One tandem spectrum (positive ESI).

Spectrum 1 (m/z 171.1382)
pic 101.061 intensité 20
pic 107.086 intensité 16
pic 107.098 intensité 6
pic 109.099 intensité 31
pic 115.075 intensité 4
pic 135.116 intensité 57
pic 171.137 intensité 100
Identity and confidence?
[M+H]+ of C10H18O2; a weak lead is gamma-Decalactone, CCCCCCC1CCC(=O)O1 or something close to it. RT = 138 s.
Annotated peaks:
- m/z 171.137 C10H19O2+ precursor
- m/z 135.116 C10H15+ loss of 2 H2O
- m/z 115.075 C6H11O2+ loss of C4H8
- m/z 107.086 C8H11+ loss of C2H8O2
Possible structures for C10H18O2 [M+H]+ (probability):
- delta-Decalactone, CCCCCC1CCCC(=O)O1 (0.30)
- gamma-Decalactone, CCCCCCC1CCC(=O)O1 (0.06)
- 5-methyl-5-pentyloxolan-2-one, CCCCCC1(C)CCC(=O)O1 (0.05)
- something else (0.59)

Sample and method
Species: Salinispora arenicola
MS platform: 6520 Quadrupole Time-of-Flight LC/MS
Setting: isolation site: Sea of Cortez
Strain: CNH_643
Time: day 7
Medium: A1 medium
Extract: ethyl acetate
Data set: Salinispora chemotyping project
